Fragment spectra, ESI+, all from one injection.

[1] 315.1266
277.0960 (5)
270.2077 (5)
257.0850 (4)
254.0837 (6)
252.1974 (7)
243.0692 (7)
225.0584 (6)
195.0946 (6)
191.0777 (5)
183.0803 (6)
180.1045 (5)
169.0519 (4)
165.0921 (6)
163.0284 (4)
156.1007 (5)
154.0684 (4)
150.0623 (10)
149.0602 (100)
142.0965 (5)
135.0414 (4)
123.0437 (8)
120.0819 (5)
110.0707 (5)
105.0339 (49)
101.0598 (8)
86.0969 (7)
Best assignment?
Fragments with one fitting formula: 165.0921 C10H13O2+, 86.0969 C5H12N+. Observed at 3.5 min.

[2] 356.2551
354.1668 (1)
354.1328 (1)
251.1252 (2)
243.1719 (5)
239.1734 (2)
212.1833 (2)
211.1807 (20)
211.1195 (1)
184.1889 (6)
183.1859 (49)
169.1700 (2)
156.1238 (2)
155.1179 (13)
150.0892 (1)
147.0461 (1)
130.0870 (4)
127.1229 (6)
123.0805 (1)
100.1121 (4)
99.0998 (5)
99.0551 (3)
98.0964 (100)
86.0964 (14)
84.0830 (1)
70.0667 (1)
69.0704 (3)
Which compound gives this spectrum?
Tentative composition C18H34N3O4+. Estimated probability 0.70. Observed at 3.6 min.
Fragment ions: m/z 86.0964 C5H12N+; m/z 98.0964 C6H12N+; m/z 100.1121 C6H14N+; m/z 127.1229 C7H15N2+; m/z 155.1179 C8H15N2O+; m/z 183.1859 C11H23N2+ loss of C7H11NO4; m/z 211.1807 C12H23N2O+ loss of C6H11NO3; m/z 243.1719 C12H23N2O3+ loss of C6H11NO

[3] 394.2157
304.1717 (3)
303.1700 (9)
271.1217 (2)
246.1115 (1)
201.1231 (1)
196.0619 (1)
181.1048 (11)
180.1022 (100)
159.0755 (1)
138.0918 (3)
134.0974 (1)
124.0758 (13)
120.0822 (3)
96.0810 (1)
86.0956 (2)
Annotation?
Formula candidates: C20H32N3O3S+ 0.09. Observed at 3.7 min.

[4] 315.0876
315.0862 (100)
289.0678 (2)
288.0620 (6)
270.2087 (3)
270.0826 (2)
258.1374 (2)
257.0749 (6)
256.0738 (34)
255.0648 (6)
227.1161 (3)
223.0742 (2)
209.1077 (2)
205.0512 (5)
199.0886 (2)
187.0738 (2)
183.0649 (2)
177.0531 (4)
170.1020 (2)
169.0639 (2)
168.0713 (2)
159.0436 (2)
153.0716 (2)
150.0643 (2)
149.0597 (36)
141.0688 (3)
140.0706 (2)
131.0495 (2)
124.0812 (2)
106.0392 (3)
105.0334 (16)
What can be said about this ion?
Tentative composition C17H15O6+. Estimated probability 0.87. Observed at 3.8 min.
Fragment ions: m/z 105.0334 C7H5O+; m/z 131.0495 C9H7O+ loss of C8H8O5; m/z 149.0597 C9H9O2+ loss of C8H6O4; m/z 159.0436 C10H7O2+ loss of C7H8O4; m/z 169.0639 C12H9O+ loss of C5H6O5; m/z 183.0649 C9H11O4+ loss of C8H4O2; m/z 223.0742 C15H11O2+ loss of C2H4O4; m/z 255.0648 C15H11O4+ loss of C2H4O2; m/z 256.0738 C15H12O4+•; m/z 288.0620 C15H12O6+•; m/z 315.0862 precursor
Structure candidates for C17H14O6 [M+H]+, most likely first: O=C1CC2c3cc(O)c(O)cc3C(c3ccc(O)c(O)c3)C2O1 0.06; 6,6-bis(3,4-dihydroxyphenyl)-2H-pyran-5-one, O=C1C=CCOC1(c1ccc(O)c(O)c1)c1ccc(O)c(O)c1 0.04; other 0.90

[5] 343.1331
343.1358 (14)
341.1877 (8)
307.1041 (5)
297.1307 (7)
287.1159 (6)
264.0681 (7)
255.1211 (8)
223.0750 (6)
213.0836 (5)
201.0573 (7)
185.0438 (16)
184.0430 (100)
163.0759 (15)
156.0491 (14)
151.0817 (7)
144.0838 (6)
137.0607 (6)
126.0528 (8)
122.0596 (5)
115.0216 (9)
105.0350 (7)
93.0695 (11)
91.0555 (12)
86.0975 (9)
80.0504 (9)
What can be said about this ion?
Likely formula C15H22N2O5S ([M+H]+, ion C15H23N2O5S+). Estimated probability 0.76. Observed at 3.8 min.
Fragment ions: m/z 80.0504 C5H6N+; m/z 93.0695 C7H9+; m/z 115.0216 C5H7OS+; m/z 122.0596 C7H8NO+; m/z 137.0607 C8H9O2+; m/z 144.0838 C7H14NS+ loss of C8H9NO5; m/z 163.0759 C10H11O2+ loss of C5H12N2O3S; m/z 184.0430 C8H10NO2S+ loss of C7H13NO3; m/z 201.0573 C9H13O3S+ loss of C6H10N2O2; m/z 223.0750 C7H15N2O4S+ loss of C8H8O; m/z 255.1211 C13H19O5+ loss of C2H4N2S; m/z 264.0681 C13H14NO3S+ loss of C2H9NO2; m/z 343.1358 precursor

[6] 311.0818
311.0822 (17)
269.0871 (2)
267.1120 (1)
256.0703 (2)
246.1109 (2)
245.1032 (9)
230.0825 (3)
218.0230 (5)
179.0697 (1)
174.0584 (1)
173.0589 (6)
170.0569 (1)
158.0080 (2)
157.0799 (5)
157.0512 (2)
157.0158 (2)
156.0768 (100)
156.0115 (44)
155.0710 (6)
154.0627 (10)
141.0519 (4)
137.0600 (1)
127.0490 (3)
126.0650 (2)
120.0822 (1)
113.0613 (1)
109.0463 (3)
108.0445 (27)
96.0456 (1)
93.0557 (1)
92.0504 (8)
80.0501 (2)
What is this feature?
Likely Sulfadimethoxine, COc1cc(NS(=O)(=O)c2ccc(N)cc2)nc(OC)n1 (C12H14N4O4S, [M+H]+). Likely class: Benzene and substituted derivatives. Estimated probability 0.79. Observed at 3.9 min.
Fragment ions: m/z 92.0504 C6H6N+; m/z 108.0445 C6H6NO+; m/z 154.0627 C8H10O3+•; m/z 155.0710 C8H11O3+ loss of C4H4N4OS; m/z 156.0115 C6H6NO2S+ loss of C6H9N3O2; m/z 156.0768 C6H10N3O2+ loss of C6H5NO2S; m/z 218.0230 C6H8N3O4S+ loss of C6H7N; m/z 245.1032 C12H13N4O2+ loss of H2O2S; m/z 311.0822 precursor
Structure candidates for C12H14N4O4S [M+H]+, most likely first: Sulfadimethoxine, COc1cc(NS(=O)(=O)c2ccc(N)cc2)nc(OC)n1 0.79; sulphamoprine, COc1cc(OC)nc(NS(=O)(=O)c2ccc(N)cc2)n1 0.09; Sulfadoxine, COc1ncnc(NS(=O)(=O)c2ccc(N)cc2)c1OC 0.05; other 0.07

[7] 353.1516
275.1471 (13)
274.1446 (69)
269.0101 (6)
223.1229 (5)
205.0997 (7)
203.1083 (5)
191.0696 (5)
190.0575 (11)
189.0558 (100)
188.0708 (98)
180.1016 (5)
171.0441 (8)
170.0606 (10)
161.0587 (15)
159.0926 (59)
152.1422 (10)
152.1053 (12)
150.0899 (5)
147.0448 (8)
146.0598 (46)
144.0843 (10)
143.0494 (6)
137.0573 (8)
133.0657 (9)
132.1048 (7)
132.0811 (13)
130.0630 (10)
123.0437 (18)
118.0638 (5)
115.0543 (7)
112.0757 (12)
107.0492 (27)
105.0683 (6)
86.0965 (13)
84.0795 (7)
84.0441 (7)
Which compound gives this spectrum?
Fragments with one fitting formula: 132.0811 C9H10N+, 115.0543 C9H7+, 86.0965 C5H12N+, 84.0441 C4H6NO+. Observed at 4.1 min.

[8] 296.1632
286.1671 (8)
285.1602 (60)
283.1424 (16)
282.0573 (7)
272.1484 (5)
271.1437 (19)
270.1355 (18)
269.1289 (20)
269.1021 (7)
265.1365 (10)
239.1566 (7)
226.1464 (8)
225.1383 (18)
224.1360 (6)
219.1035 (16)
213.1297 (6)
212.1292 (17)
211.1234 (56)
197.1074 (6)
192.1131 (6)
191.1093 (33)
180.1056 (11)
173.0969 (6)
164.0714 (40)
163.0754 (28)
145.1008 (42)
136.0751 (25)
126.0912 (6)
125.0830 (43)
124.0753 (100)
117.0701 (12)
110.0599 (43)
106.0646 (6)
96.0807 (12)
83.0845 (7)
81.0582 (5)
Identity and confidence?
Fragments with one fitting formula: 145.1008 C11H13+, 117.0701 C9H9+, 106.0646 C7H8N+, 96.0807 C6H10N+, 83.0845 C6H11+. Observed at 4.1 min.

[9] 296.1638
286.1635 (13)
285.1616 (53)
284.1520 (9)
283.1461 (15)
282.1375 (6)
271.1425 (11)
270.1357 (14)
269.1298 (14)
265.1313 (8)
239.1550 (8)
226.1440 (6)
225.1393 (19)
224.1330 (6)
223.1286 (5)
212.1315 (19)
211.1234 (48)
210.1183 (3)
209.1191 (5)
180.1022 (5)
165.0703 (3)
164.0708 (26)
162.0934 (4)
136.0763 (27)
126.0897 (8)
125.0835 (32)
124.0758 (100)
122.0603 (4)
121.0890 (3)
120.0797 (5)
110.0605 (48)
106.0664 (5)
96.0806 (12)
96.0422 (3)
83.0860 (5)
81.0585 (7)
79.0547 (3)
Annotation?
Fragments with one fitting formula: 136.0763 C8H10NO+, 110.0605 C6H8NO+, 96.0806 C6H10N+, 83.0860 C6H11+. Observed at 4.2 min.

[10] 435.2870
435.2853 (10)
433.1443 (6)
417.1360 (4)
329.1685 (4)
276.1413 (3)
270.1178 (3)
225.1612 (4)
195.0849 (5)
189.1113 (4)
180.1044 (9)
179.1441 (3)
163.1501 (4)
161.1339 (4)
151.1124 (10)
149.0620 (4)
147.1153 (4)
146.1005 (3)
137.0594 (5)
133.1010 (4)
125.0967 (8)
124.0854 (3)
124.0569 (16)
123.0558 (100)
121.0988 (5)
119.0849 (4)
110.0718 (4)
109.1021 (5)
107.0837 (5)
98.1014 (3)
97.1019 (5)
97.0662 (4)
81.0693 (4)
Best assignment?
Fragments with one fitting formula: 151.1124 C10H15O+, 125.0967 C8H13O+, 109.1021 C8H13+. Observed at 4.2 min.

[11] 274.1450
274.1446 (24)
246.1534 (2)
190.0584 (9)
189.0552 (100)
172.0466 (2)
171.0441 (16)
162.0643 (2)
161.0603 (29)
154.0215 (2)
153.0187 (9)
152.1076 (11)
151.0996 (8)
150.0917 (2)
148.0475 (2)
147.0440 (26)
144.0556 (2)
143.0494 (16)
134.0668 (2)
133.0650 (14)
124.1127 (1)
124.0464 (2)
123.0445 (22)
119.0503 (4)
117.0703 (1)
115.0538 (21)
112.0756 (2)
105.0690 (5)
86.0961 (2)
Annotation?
Tentatively O=C(C=CC=Cc1ccc(O)c(O)c1)N1CCCCC1 (C16H19NO3, [M+H]+). Estimated probability 0.65. Observed at 4.3 min.
Fragment ions: m/z 105.0690 C8H9+ loss of C8H11NO3; m/z 115.0538 C9H7+ loss of C7H13NO3; m/z 123.0445 C7H7O2+ loss of C9H13NO; m/z 133.0650 C9H9O+ loss of C7H11NO2; m/z 143.0494 C10H7O+ loss of C6H13NO2; m/z 147.0440 C9H7O2+ loss of C7H13NO; m/z 152.1076 C9H14NO+ loss of C7H6O2; m/z 161.0603 C10H9O2+ loss of C6H11NO; m/z 171.0441 C11H7O2+ loss of C5H13NO; m/z 189.0552 C11H9O3+ loss of C5H11N; m/z 274.1446 precursor
Structure candidates for C16H19NO3 [M+H]+, most likely first: O=C(C=CC=Cc1ccc(O)c(O)c1)N1CCCCC1 0.65; O=C(C=CC=Cc1cccc(O)c1O)N1CCCCC1 (in silico) 0.03; other 0.32

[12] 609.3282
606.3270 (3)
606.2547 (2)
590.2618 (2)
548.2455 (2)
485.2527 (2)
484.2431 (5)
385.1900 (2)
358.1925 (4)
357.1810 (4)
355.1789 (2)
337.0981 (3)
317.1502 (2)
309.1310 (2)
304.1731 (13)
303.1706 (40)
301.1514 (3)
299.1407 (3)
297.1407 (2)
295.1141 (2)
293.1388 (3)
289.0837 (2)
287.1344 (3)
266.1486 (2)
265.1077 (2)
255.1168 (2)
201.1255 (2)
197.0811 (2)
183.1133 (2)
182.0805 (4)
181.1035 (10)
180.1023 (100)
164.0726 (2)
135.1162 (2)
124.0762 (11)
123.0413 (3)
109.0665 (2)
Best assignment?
Likely formula C33H44N4O7 ([M+H]+, ion C33H45N4O7+). Estimated probability 0.84. Observed at 4.5 min.
Fragment ions: m/z 124.0762 C7H10NO+; m/z 180.1023 C10H14NO2+; m/z 182.0805 C9H12NO3+; m/z 303.1706 C17H23N2O3+; m/z 484.2431 C26H34N3O6+ loss of C7H11NO
Structure candidates for C33H44N4O7 [M+H]+, most likely first: CCC1=C(C)C(Cc2[nH]c(Cc3[nH]c(CC4NC(=O)C(C)=C4CCO)c(C)c3CCC(=O)O)c(CCC(=O)O)c2C)NC1=O 0.30; CC=C1C(=O)NC(Cc2[nH]c(Cc3[nH]c(=CC4NC(=O)C(C)C4CC)c(=CO)c3CCC(=O)O)c(CCC(=O)O)c2C)C1C 0.04; CCC1C(=O)NC(Cc2[nH]c(Cc3[nH]c(C=C4NC(=O)C(C)C4CC)c(C)c3CCC(=O)O)c(CCC(=O)O)c2C)C1=CO 0.04; other 0.62

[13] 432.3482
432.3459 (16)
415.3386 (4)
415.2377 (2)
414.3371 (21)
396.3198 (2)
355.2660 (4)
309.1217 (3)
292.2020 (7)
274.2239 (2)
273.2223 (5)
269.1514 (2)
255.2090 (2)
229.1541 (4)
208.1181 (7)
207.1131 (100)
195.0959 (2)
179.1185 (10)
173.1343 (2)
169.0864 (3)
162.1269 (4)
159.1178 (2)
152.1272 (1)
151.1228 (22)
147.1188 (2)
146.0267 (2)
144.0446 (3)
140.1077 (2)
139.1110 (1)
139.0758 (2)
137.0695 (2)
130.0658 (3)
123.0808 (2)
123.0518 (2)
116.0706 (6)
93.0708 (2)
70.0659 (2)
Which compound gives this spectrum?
The ion is C27H46NO3+. A better scan would help confirm this. Much of the strong signal is not assigned to this ion. Observed at 4.6 min.

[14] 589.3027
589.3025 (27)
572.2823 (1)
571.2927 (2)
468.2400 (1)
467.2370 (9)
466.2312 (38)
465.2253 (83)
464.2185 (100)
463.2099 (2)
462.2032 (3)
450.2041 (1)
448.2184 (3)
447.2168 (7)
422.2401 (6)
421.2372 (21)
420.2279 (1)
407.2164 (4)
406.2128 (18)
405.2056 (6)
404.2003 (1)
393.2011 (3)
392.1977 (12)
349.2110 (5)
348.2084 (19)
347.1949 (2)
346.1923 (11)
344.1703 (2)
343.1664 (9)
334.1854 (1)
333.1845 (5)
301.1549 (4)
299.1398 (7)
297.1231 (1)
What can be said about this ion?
Likely formula C33H40N4O6 ([M+H]+, ion C33H41N4O6+). Likely class: Tetrapyrroles and derivatives. Estimated probability 0.87. Observed at 4.6 min.
Fragment ions: m/z 299.1398 C17H19N2O3+; m/z 301.1549 C17H21N2O3+; m/z 333.1845 C23H25O2+; m/z 343.1664 C19H23N2O4+; m/z 346.1923 C22H24N3O+; m/z 392.1977 C23H26N3O3+ loss of C10H15NO3; m/z 405.2056 C26H29O4+ loss of C7H12N4O2; m/z 406.2128 C24H28N3O3+ loss of C9H13NO3; m/z 447.2168 C28H31O5+ loss of C5H10N4O; m/z 464.2185 C26H30N3O5+ loss of C7H11NO; m/z 465.2253 C28H33O6+ loss of C5H8N4; m/z 589.3025 precursor
Structure candidates for C33H40N4O6 [M+H]+, most likely first: CC=C1C(=CC2=NC(=Cc3[nH]c(CC4NC(=O)C(CC)=C4C)c(C)c3CCC(=O)O)C(CCC(=O)O)=C2C)NC(=O)C1C (in silico) 0.13; other 0.87

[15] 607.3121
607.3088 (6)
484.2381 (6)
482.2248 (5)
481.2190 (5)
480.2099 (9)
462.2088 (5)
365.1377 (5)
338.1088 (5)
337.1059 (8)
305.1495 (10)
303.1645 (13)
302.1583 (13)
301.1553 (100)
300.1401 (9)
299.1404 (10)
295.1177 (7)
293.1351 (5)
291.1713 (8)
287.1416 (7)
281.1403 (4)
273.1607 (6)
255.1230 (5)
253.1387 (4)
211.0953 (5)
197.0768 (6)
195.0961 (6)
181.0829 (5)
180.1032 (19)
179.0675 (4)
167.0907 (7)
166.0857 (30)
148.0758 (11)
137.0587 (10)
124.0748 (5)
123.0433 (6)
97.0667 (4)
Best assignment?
Tentative composition C33H43N4O7+. Likely class: Tetrapyrroles and derivatives. Estimated probability 0.52. Observed at 4.9 min.
Fragment ions: m/z 123.0433 C7H7O2+; m/z 124.0748 C7H10NO+; m/z 148.0758 C9H10NO+; m/z 166.0857 C9H12NO2+; m/z 179.0675 C5H11N2O5+; m/z 181.0829 C5H13N2O5+; m/z 197.0768 C5H13N2O6+; m/z 253.1387 C9H21N2O6+; m/z 273.1607 C16H21N2O2+; m/z 291.1713 C16H23N2O3+; m/z 293.1351 C11H21N2O7+; m/z 299.1404 C17H19N2O3+; m/z 300.1401 C21H18NO+; m/z 301.1553 C17H21N2O3+; m/z 303.1645 C12H23N4O5+; m/z 305.1495 C16H21N2O4+; m/z 365.1377 C22H21O5+; m/z 462.2088 C31H28NO3+ loss of C2H15N3O4; m/z 480.2099 C26H30N3O6+ loss of C7H13NO; m/z 607.3088 precursor
Structure candidates for C33H42N4O7 [M+H]+, most likely first: CCC1=C(C)C(Cc2[nH]c(CC3=C(CCC(=O)O)C(=CO)C(C=C4NC(=O)C(C)C4CC)N3)c(CCC(=O)O)c2C)=NC1=O 0.05; CCC1=C(C)C(Cc2[nH]c(CC34NC(C=C5NC(=O)C(C)C5CC)=C(C)C3(CCC(=O)O)O4)c(CCC(=O)O)c2C)=NC1=O 0.05; other 0.90

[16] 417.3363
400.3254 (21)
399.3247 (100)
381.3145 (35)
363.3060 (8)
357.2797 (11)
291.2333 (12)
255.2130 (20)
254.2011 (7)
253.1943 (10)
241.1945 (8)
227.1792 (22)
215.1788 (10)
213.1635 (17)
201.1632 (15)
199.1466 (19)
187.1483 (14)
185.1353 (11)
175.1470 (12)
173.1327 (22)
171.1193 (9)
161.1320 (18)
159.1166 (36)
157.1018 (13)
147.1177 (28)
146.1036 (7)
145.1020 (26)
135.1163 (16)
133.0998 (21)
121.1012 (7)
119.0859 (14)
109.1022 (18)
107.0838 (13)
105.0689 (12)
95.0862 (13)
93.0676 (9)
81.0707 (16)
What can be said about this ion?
[M+H-2H2O]+ of C27H48O5; a weak lead is Latimerol, CC(CCCC(CO)CO)C1CCC2C3C(O)CC4CC(O)CCC4(C)C3CC(O)C12C or something close to it. Likely class: Steroids and steroid derivatives. Estimated probability 0.57. Observed at 5.4 min.
Fragment ions: m/z 81.0707 C6H9+; m/z 95.0862 C7H11+; m/z 105.0689 C8H9+; m/z 109.1022 C8H13+; m/z 119.0859 C9H11+; m/z 121.1012 C9H13+; m/z 135.1163 C10H15+; m/z 145.1020 C11H13+; m/z 147.1177 C11H15+; m/z 157.1018 C12H13+; m/z 159.1166 C12H15+; m/z 161.1320 C12H17+; m/z 173.1327 C13H17+; m/z 175.1470 C13H19+; m/z 187.1483 C14H19+; m/z 201.1632 C15H21+; m/z 213.1635 C16H21+; m/z 215.1788 C16H23+; m/z 227.1792 C17H23+ loss of C10H22O3; m/z 241.1945 C18H25+ loss of C9H20O3; m/z 291.2333 C19H31O2+ loss of C8H14O; m/z 357.2797 C24H37O2+ loss of C3H8O; m/z 363.3060 C27H39+ loss of 3 H2O; m/z 381.3145 C27H41O+ loss of 2 H2O; m/z 399.3247 C27H43O2+ loss of H2O
Structure candidates for C27H48O5 [M+H-2H2O]+, most likely first: Latimerol, CC(CCCC(CO)CO)C1CCC2C3C(O)CC4CC(O)CCC4(C)C3CC(O)C12C 0.09; 5beta-Bufol, CC(CCCC(C)(O)CO)C1CCC2C3C(O)CC4CC(O)CCC4(C)C3CC(O)C12C 0.06; CC(CO)CC(O)CC(C)C1CCC2C3C(O)CC4CC(O)CCC4(C)C3CC(O)C12C 0.05; other 0.80

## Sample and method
Organism or sample type: Homo sapiens
Acquired on: maXis
Preparation in this study: Fecal extracts analysed by C18 reversed-phase UHPLC with positive-mode LC-MS/MS on a Bruker maXis Impact.
Treatment: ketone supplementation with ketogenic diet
Material: feces
Method: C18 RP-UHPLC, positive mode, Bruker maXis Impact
Time: post supplementation
Study: OSU - STAK - Human Fecal Samples - Ketone Supplementation
Repository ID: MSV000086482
